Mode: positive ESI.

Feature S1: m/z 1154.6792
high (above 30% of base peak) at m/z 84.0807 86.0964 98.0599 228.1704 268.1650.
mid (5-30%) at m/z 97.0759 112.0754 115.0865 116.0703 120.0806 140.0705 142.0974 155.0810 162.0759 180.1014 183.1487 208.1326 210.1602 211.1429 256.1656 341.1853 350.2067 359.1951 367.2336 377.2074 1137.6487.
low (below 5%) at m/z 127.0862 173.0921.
[M+NH4]+ of C57H88N10O14; a weak lead is CCC(C)C1NC(=O)C(CCC(N)=O)N(C)C(=O)C(C(C)C)N(C)C(=O)CNC(=O)C2CCCN2C(=O)C(Cc2ccccc2)NC(=O)C(C(C)CC)OC(=O)C(CCC(=O)O)N(C)C(=O)C(C(C)C)NC(=O)C2CCCCN2C1=O or something close to it. RT = 7.0 min.
Fragment ions: 359.1951 C20H27N2O4+ | 350.2067 C18H28N3O4+ | 341.1853 C20H25N2O3+ | 268.1650 C13H22N3O3+ | 256.1656 C12H22N3O3+ | 228.1704 C11H22N3O2+ | 210.1602 C11H20N3O+ | 208.1326 C12H18NO2+ | 183.1487 C10H19N2O+ | 180.1014 C10H14NO2+ | 173.0921 C7H13N2O3+ | 162.0759 C6H12NO4+ | 155.0810 C7H11N2O2+ | 142.0974 C6H12N3O+ | 140.0705 C7H10NO2+ | 127.0862 C6H11N2O+ | 120.0806 C8H10N+ | 116.0703 C5H10NO2+ | 115.0865 C5H11N2O+ | 112.0754 C6H10NO+ | 98.0599 C5H8NO+ | 97.0759 C5H9N2+ | 86.0964 C5H12N+ | 84.0807 C5H10N+
Structure candidates for C57H88N10O14 [M+NH4]+, most likely first: CCC(C)C1NC(=O)C(CCC(N)=O)N(C)C(=O)C(C(C)C)N(C)C(=O)CNC(=O)C2CCCN2C(=O)C(Cc2ccccc2)NC(=O)C(C(C)CC)OC(=O)C(CCC(=O)O)N(C)C(=O)C(C(C)C)NC(=O)C2CCCCN2C1=O, p=63% | something else, p=37%

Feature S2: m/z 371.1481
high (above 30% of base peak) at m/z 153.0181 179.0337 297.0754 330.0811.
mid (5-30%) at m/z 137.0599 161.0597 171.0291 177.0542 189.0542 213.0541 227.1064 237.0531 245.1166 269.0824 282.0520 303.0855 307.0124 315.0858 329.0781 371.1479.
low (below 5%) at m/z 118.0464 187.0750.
[M+H]+ of C21H22O6; probably COc1cc(C2CC(=O)c3c(O)cc(O)cc3O2)cc(CC=C(C)C)c1O or a near isomer. Class: Flavonoids. RT = 7.1 min.
Fragment ions: 371.1479 precursor | 315.0858 C17H15O6+ loss of C4H8 | 303.0855 C16H15O6+ loss of C5H8 | 297.0754 C17H13O5+ loss of C4H10O | 282.0520 C16H10O5+• | 245.1166 C15H17O3+ | 227.1064 C15H15O2+ | 213.0541 C13H9O3+ | 189.0542 C11H9O3+ | 187.0750 C12H11O2+ | 179.0337 C9H7O4+ | 177.0542 C10H9O3+ | 171.0291 C7H7O5+ | 161.0597 C10H9O2+ | 153.0181 C7H5O4+ | 137.0599 C8H9O2+
Structure candidates for C21H22O6 [M+H]+, most likely first: COc1cc(C2CC(=O)c3c(O)cc(O)cc3O2)cc(CC=C(C)C)c1O, p=41% | SBMET, COc1c(O)cc(C2CC(=O)c3c(O)cc(O)cc3O2)cc1CC=C(C)C, p=18% | something else, p=41%

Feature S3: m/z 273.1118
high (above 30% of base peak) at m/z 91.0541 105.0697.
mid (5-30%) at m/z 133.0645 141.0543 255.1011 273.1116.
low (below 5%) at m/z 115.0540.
Ion C16H17O4+, likely [M+H]+ of C16H16O4; structure open. Class: Linear 1,3-diarylpropanoids. RT = 7.1 min.
Fragment ions: 273.1116 precursor | 255.1011 C16H15O3+ loss of H2O | 141.0543 C7H9O3+ | 133.0645 C9H9O+ | 105.0697 C8H9+ | 91.0541 C7H7+
Structure candidates for C16H16O4 [M+H]+, most likely first: 2',6'-dihydroxy-4'-methoxydihydrochalcone, COc1cc(O)c(C(=O)CCc2ccccc2)c(O)c1, p=30% | something else, p=70%

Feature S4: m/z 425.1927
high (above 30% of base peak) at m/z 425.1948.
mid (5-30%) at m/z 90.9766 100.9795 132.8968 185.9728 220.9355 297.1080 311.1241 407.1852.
Best ion formula, uncertain: C23H30NaO6+. RT = 7.1 min

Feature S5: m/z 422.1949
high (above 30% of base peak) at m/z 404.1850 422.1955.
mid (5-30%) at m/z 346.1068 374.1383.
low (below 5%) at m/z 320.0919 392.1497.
Ion C25H28NO5+, likely [M+H]+ of C25H27NO5; structure open. RT = 7.2 min.
Fragment ions: 422.1955 precursor | 404.1850 C25H26NO4+ loss of H2O | 374.1383 C23H20NO4+ loss of C2H8O | 320.0919 C19H14NO4+

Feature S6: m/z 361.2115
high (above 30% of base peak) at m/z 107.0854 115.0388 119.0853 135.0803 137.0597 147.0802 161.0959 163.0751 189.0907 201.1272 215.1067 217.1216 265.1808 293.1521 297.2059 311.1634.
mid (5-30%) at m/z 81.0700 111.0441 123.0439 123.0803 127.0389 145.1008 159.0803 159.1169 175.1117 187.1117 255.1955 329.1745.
Fragments with one fitting formula: 159.1169 C12H15+, 145.1008 C11H13+, 137.0597 C8H9O2+, 135.0803 C9H11O+, 127.0389 C6H7O3+, 123.0803 C8H11O+, 123.0439 C7H7O2+, 119.0853 C9H11+, 115.0388 C5H7O3+, 111.0441 C6H7O2+, 107.0854 C8H11+, 81.0700 C6H9+. RT = 7.2 min

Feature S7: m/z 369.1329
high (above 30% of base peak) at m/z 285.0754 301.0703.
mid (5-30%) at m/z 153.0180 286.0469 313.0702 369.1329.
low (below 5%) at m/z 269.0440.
[M+H]+ of C21H20O6; probably COc1c(O)cc(-c2coc3cc(O)cc(O)c3c2=O)cc1CC=C(C)C or a near isomer. RT = 7.3 min.
Fragment ions: 369.1329 precursor | 313.0702 C17H13O6+ loss of C4H8 | 301.0703 C16H13O6+ loss of C5H8 | 285.0754 C16H13O5+ loss of C5H8O | 269.0440 C15H9O5+ | 153.0180 C7H5O4+
Structure candidates for C21H20O6 [M+H]+, most likely first: COc1c(O)cc(-c2coc3cc(O)cc(O)c3c2=O)cc1CC=C(C)C, p=13% | 2'-Deoxypiscerythrone, COc1cc(-c2coc3cc(O)cc(O)c3c2=O)cc(CC=C(C)C)c1O, p=3% | something else, p=84%

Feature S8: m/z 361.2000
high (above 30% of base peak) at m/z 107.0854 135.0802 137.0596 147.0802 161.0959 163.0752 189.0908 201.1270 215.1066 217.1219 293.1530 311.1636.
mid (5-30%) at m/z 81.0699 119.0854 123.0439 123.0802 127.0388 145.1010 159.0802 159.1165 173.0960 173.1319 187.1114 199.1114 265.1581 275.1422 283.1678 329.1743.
Ion C21H29O5+, likely [M+H]+ of C21H28O5; structure open. RT = 7.3 min.
Fragment ions: 329.1743 C20H25O4+ loss of CH4O | 311.1636 C20H23O3+ loss of CH6O2 | 293.1530 C20H21O2+ loss of CH8O3 | 275.1422 C20H19O+ loss of CH10O4 | 265.1581 C19H21O+ loss of C2H8O4 | 217.1219 C14H17O2+ | 215.1066 C14H15O2+ | 201.1270 C14H17O+ | 199.1114 C14H15O+ | 189.0908 C12H13O2+ | 187.1114 C13H15O+ | 173.1319 C13H17+ | 173.0960 C12H13O+ | 163.0752 C10H11O2+ | 161.0959 C11H13O+ | 159.1165 C12H15+ | 159.0802 C11H11O+ | 147.0802 C10H11O+ | 145.1010 C11H13+ | 137.0596 C8H9O2+ | 135.0802 C9H11O+ | 127.0388 C6H7O3+ | 123.0802 C8H11O+ | 123.0439 C7H7O2+ | 119.0854 C9H11+ | 107.0854 C8H11+ | 81.0699 C6H9+
Structure candidates for C21H28O5 [M+H]+, most likely first: COC1(CC(C)=CCCC(C)=CC2CC(C)=CC(=O)O2)C=C(C)C(=O)O1 (in silico), p=8% | COC1(CC=C(C)CCC=C(C)C2CC=C(C)C(=O)O2)OC(=O)C=C1C (in silico), p=3% | COC1(C=C(C)CCCC(C)=CCCC2=CC(=O)OC2)C=C(C)C(=O)O1 (in silico), p=3% | something else, p=86%

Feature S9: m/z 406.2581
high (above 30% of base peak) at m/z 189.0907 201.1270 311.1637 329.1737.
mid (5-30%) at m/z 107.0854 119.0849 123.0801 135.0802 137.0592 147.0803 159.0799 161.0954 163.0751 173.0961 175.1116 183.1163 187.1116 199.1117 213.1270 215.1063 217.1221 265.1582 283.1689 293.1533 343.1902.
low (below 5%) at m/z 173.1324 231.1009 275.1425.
Ion C23H36NO5+, likely [M+NH4]+ of C23H32O5; structure open. RT = 7.3 min.
Fragment ions: 343.1902 C21H27O4+ loss of C2H9NO | 329.1737 C20H25O4+ loss of C3H11NO | 311.1637 C20H23O3+ loss of C3H13NO2 | 293.1533 C20H21O2+ | 275.1425 C20H19O+ | 231.1009 C14H15O3+ | 217.1221 C14H17O2+ | 215.1063 C14H15O2+ | 213.1270 C15H17O+ | 201.1270 C14H17O+ | 199.1117 C14H15O+ | 189.0907 C12H13O2+ | 187.1116 C13H15O+ | 183.1163 C14H15+ | 175.1116 C12H15O+ | 173.1324 C13H17+ | 173.0961 C12H13O+ | 163.0751 C10H11O2+ | 161.0954 C11H13O+ | 159.0799 C11H11O+ | 147.0803 C10H11O+ | 137.0592 C8H9O2+ | 135.0802 C9H11O+ | 123.0801 C8H11O+ | 119.0849 C9H11+ | 107.0854 C8H11+

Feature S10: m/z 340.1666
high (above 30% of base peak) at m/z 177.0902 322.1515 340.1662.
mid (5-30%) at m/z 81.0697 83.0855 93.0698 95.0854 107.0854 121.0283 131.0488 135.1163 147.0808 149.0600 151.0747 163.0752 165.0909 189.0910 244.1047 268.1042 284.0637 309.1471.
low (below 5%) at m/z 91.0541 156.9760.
Fragments with one fitting formula: 165.0909 C10H13O2+, 135.1163 C10H15+, 107.0854 C8H11+, 95.0854 C7H11+, 93.0698 C7H9+, 91.0541 C7H7+, 83.0855 C6H11+, 81.0697 C6H9+. RT = 7.3 min

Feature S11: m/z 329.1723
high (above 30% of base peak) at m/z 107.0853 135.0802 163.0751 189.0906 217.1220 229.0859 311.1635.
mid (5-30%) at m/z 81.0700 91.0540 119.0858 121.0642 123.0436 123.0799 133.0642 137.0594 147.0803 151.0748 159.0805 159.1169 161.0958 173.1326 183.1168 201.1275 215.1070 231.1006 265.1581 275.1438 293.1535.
Candidate ion formulas, none certain: C18H26NaO4+ (81% of fragment height). Fragments with one fitting formula: 173.1326 C13H17+, 159.1169 C12H15+, 135.0802 C9H11O+, 133.0642 C9H9O+, 123.0799 C8H11O+, 123.0436 C7H7O2+, 121.0642 C8H9O+, 119.0858 C9H11+, 107.0853 C8H11+, 91.0540 C7H7+, 81.0700 C6H9+. RT = 7.3 min

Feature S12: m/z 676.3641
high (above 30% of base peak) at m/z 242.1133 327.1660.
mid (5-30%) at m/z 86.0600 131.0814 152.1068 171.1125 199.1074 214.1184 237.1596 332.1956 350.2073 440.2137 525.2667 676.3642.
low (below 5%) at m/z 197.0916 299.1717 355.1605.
Fragments with one fitting formula: 171.1125 C8H15N2O2+, 152.1068 C9H14NO+, 131.0814 C5H11N2O2+, 86.0600 C4H8NO+. RT = 7.3 min

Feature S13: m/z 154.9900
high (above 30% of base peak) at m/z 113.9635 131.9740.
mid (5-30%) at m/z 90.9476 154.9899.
Reads as inorganic or metal-containing ion. RT = 7.4 min

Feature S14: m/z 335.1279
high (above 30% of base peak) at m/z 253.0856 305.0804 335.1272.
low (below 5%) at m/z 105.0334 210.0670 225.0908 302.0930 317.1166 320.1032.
[M+H]+ of C21H18O4; a weak lead is Isopongaflavone, COc1cc2c(c3oc(-c4ccccc4)cc(=O)c13)C=CC(C)(C)O2 or something close to it. RT = 7.4 min.
Fragment ions: 335.1272 precursor | 317.1166 C21H17O3+ loss of H2O | 305.0804 C19H13O4+ loss of C2H6 | 253.0856 C16H13O3+ loss of C5H6O | 225.0908 C15H13O2+ | 105.0334 C7H5O+
Structure candidates for C21H18O4 [M+H]+, most likely first: Isopongaflavone, COc1cc2c(c3oc(-c4ccccc4)cc(=O)c13)C=CC(C)(C)O2, p=10% | pongaflavone, COc1c(-c2ccccc2)oc2c3c(ccc2c1=O)OC(C)(C)C=C3, p=4% | something else, p=86%

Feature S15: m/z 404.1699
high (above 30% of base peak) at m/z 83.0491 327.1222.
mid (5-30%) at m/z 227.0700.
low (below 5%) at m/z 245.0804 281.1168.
Ion C21H26NO7+, likely [M+NH4]+ of C21H22O7; structure open. RT = 7.4 min.
Fragment ions: 327.1222 C19H19O5+ loss of C2H7NO2 | 281.1168 C18H17O3+ | 227.0700 C14H11O3+ | 83.0491 C5H7O+
Structure candidates for C21H22O7 [M+NH4]+, most likely first: CC=C(C)C(=O)OC1C(OC(C)=O)c2c(ccc3ccc(=O)oc23)OC1(C)C, p=30% | Samidin, CC(=O)OC1c2c(ccc3ccc(=O)oc23)OC(C)(C)C1OC(=O)C=C(C)C, p=25% | something else, p=45%

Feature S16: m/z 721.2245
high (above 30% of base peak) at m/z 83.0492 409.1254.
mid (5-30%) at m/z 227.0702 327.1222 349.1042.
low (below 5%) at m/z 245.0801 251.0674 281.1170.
Candidate ion formulas, none certain: C39H38NaO12+ (94% of fragment height); C34H42O15P+ (97% of fragment height). The first would be C39H38O12 as [M+Na]+. Assuming C39H38NaO12+: fragments: 409.1254 C21H22NaO7+, 349.1042 C19H18NaO5+, 327.1222 C19H19O5+, 281.1170 C18H17O3+, 251.0674 C14H12NaO3+, 227.0702 C14H11O3+, 83.0492 C5H7O+. RT = 7.5 min

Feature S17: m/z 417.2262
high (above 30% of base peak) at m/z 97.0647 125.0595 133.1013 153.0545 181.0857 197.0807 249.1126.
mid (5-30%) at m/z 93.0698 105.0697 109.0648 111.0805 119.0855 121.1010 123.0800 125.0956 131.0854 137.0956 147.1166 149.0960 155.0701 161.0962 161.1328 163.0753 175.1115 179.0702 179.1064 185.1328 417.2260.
Ion C24H33O6+, likely [M+H]+ of C24H32O6; structure open. RT = 7.5 min.
Fragment ions: 417.2260 precursor | 249.1126 C14H17O4+ | 197.0807 C10H13O4+ | 185.1328 C14H17+ | 181.0857 C10H13O3+ | 179.1064 C11H15O2+ | 179.0702 C10H11O3+ | 175.1115 C12H15O+ | 163.0753 C10H11O2+ | 161.1328 C12H17+ | 161.0962 C11H13O+ | 155.0701 C8H11O3+ | 153.0545 C8H9O3+ | 149.0960 C10H13O+ | 147.1166 C11H15+ | 137.0956 C9H13O+ | 133.1013 C10H13+ | 131.0854 C10H11+ | 125.0956 C8H13O+ | 125.0595 C7H9O2+ | 123.0800 C8H11O+ | 121.1010 C9H13+ | 119.0855 C9H11+ | 111.0805 C7H11O+ | 109.0648 C7H9O+ | 105.0697 C8H9+ | 97.0647 C6H9O+ | 93.0698 C7H9+
Structure candidates, most likely first: Verrucosidin, COc1c(C)c(C2(C)OC2C(C)=CC(C)=CC2(C)OC(C)C3(C)OC23)oc(=O)c1C as [M+H]+, p=15% | Penicyrone B, COc1c(C)c(C(C)(O)C=C(C)C(O)C(C)=CC2(C)OC(C)C3(C)OC23)oc(=O)c1C as [M+H-H2O]+, p=12% | COc1c(C)c(C(C)=CC2(C)OC2C(C)=CC2(C)OC(C)C3(C)OC23)oc(=O)c1C as [M+H]+ (in silico), p=4% | Verrucosidinol, COc1c(C)c(C(C)(O)C(O)C(C)=CC(C)=CC2(C)OC(C)C3(C)OC23)oc(=O)c1C as [M+H-H2O]+, p=3% | something else, p=66%

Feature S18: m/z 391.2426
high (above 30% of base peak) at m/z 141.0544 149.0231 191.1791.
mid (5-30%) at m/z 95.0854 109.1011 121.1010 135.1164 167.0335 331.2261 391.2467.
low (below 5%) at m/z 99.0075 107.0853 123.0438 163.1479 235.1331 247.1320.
Fragments with one fitting formula: 141.0544 C7H9O3+, 135.1164 C10H15+, 121.1010 C9H13+, 109.1011 C8H13+, 95.0854 C7H11+. RT = 7.5 min

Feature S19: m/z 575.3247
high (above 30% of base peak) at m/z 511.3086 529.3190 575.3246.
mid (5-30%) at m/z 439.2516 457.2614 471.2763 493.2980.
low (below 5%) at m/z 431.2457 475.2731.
Neutral losses: CH2O2 to 529.3190, CH2O2 + H2O to 511.3086. RT = 7.5 min

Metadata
Mass spectrometer: Q Exactive
Sample: treatment: post-column water (control); material: NIH natural product standard mixture
Data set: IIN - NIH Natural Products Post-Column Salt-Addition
